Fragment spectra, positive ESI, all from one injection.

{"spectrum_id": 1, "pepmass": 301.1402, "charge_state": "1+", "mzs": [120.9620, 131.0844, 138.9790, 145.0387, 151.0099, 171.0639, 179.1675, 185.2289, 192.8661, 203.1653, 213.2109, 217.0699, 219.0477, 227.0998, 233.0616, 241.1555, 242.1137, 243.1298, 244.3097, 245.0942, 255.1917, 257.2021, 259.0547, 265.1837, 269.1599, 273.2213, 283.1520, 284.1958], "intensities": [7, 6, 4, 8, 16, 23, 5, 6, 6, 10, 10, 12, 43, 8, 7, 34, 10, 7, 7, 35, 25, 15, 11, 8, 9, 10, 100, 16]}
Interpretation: Best ion formula, uncertain: C16H22NaO4+. Retention time: 25.0 min.

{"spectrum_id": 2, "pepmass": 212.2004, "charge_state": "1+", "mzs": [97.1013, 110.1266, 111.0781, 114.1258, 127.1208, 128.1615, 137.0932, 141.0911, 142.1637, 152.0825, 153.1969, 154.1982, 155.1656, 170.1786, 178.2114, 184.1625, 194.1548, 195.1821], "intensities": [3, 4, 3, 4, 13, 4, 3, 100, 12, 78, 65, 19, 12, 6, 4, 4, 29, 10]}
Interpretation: Best ion formula, uncertain: C13H26NO+. A better scan would help confirm this. Much of the strong signal is not assigned to this ion. Retention time: 25.1 min.

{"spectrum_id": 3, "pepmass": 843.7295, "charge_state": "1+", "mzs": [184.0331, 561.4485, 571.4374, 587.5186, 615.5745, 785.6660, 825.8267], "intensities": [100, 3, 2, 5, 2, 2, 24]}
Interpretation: Best ion formula, uncertain: C49H100N2O6P+. A better scan would help confirm this. Much of the strong signal is not assigned to this ion. Retention time: 25.1 min.

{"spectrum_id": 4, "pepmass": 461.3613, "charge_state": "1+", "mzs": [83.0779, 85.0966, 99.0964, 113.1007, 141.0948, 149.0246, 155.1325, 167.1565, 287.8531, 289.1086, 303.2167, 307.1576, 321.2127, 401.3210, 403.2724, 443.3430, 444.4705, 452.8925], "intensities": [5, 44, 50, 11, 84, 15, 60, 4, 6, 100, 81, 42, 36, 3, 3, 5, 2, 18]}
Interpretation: Best ion formula, uncertain: C29H49O4+. This ion alone may not settle the call. Much of the strong signal is not assigned to this ion. Retention time: 25.1 min.

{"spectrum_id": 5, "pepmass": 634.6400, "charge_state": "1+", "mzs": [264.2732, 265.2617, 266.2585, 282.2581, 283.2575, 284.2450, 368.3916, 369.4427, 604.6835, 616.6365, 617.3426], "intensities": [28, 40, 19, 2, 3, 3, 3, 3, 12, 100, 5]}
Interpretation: Best ion formula, uncertain: C42H82NO2+. What was isolated is the M+2 isotope of that ion. Retention time: 25.2 min.

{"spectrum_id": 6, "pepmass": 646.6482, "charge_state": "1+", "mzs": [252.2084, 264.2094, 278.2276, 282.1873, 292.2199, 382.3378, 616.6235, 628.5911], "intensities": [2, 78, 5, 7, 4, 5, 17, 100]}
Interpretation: The ion is C43H84NO2+. A better scan would help confirm this. Much of the strong signal is not assigned to this ion. Retention time: 25.6 min.

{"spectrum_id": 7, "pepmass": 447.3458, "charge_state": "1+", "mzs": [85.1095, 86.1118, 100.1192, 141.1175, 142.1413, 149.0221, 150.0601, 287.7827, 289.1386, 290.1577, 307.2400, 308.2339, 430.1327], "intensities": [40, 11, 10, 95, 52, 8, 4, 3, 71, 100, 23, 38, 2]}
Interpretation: Best ion formula, uncertain: C28H47O4+. A better scan would help confirm this. Much of the strong signal is not assigned to this ion. Retention time: 25.6 min.

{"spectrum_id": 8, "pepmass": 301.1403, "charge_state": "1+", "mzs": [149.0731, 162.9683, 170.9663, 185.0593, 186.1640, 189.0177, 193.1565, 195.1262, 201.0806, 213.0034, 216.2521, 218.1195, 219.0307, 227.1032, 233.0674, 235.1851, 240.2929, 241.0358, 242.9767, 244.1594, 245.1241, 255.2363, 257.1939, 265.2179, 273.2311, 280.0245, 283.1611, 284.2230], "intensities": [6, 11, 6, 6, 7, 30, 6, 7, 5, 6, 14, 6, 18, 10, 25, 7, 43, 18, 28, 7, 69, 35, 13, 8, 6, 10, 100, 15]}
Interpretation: Best ion formula, uncertain: C16H22NaO4+. Retention time: 25.6 min.

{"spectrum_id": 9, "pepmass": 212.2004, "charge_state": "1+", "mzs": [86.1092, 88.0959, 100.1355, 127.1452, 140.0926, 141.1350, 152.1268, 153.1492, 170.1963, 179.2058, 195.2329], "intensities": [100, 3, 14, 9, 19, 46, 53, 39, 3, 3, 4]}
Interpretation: The ion is C13H26NO+. Much of the strong signal is not assigned to this ion. Retention time: 25.6 min.

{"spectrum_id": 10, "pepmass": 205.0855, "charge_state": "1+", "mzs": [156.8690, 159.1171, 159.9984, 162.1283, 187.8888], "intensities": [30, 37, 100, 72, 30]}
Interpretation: Best ion formula, uncertain: C12H13O3+. A better scan would help confirm this. Retention time: 25.6 min.

{"spectrum_id": 11, "pepmass": 279.1585, "charge_state": "1+", "mzs": [149.0235, 262.1809], "intensities": [100, 5], "label": ["C8H5O3+ (C8H18O lost)", ""]}
Interpretation: Ion C16H23O4+, likely [M+H]+ of C16H22O4; structure open. Class: Benzene and substituted derivatives. Confidence 0.98. Retention time: 25.7 min.
Possible structures for C16H22O4 [M+H]+ (probability): Dibutyl phthalate, CCCCOC(=O)c1ccccc1C(=O)OCCCC 0.30; Diisobutyl phthalate, CC(C)COC(=O)c1ccccc1C(=O)OCC(C)C 0.11; MEHP, CCCCC(CC)COC(=O)c1ccccc1C(=O)O 0.07; Octyl hydrogen phthalate, CCCCCCCCOC(=O)c1ccccc1C(=O)O 0.05; not listed 0.47

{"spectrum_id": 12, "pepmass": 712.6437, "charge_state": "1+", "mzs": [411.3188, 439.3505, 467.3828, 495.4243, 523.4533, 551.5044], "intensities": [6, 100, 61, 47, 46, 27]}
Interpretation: Best ion formula, uncertain: C43H86NO6+. A better scan would help confirm this. Much of the strong signal is not assigned to this ion. Retention time: 25.8 min.

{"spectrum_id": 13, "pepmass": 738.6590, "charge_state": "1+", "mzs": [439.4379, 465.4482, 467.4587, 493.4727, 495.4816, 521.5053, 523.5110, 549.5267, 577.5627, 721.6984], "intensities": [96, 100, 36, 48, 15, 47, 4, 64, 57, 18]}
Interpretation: The ion is C45H88NO6+. A better scan would help confirm this. Retention time: 25.8 min.

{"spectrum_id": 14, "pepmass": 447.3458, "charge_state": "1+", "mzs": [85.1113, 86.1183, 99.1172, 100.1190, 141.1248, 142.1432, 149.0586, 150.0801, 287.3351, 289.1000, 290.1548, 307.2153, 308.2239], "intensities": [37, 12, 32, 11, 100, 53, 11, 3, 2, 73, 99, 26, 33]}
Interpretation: Best ion formula, uncertain: C28H47O4+. A better scan would help confirm this. Much of the strong signal is not assigned to this ion. Retention time: 25.9 min.

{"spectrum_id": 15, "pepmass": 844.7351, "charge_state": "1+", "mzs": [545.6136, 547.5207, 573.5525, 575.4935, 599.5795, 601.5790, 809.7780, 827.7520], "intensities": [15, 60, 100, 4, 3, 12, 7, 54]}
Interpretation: The ion is C53H98NO6+. A better scan would help confirm this. Retention time: 26.5 min.

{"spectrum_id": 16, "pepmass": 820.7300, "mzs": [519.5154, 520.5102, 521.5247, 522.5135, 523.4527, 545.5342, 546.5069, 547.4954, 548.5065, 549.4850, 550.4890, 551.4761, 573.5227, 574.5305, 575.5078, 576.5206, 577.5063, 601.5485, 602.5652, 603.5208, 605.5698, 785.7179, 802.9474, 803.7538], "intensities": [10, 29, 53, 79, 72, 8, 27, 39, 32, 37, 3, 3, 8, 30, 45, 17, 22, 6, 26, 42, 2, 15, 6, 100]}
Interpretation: Best ion formula, uncertain: C51H96NO6+. What was isolated is the M+2 isotope of that ion. Confidence 0.72. Retention time: 26.5 min.

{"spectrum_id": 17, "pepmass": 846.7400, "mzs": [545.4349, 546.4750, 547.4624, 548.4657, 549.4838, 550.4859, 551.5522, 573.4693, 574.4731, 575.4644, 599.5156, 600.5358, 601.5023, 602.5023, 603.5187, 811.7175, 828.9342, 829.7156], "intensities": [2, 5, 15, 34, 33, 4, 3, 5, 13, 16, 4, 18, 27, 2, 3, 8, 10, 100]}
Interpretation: Best ion formula, uncertain: C53H98NO6+. What was isolated is the M+2 isotope of that ion. Confidence 0.61. Retention time: 26.5 min.

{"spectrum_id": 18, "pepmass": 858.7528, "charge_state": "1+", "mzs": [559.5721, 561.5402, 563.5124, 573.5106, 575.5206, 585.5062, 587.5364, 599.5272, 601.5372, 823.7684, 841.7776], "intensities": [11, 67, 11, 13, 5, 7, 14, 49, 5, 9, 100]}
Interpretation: Best ion formula, uncertain: C54H100NO6+. Retention time: 26.8 min.

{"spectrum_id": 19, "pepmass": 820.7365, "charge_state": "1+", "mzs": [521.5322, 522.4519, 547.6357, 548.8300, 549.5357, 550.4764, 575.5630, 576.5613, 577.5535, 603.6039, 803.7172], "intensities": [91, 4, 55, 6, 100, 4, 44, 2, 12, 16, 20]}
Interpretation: Best ion formula, uncertain: C51H98NO6+. A better scan would help confirm this. Retention time: 26.9 min.

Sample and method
Instrument: LTQ Velos ETD
Method: LC-MS/MS lipidomics positive mode
Run type: pooled QC
Data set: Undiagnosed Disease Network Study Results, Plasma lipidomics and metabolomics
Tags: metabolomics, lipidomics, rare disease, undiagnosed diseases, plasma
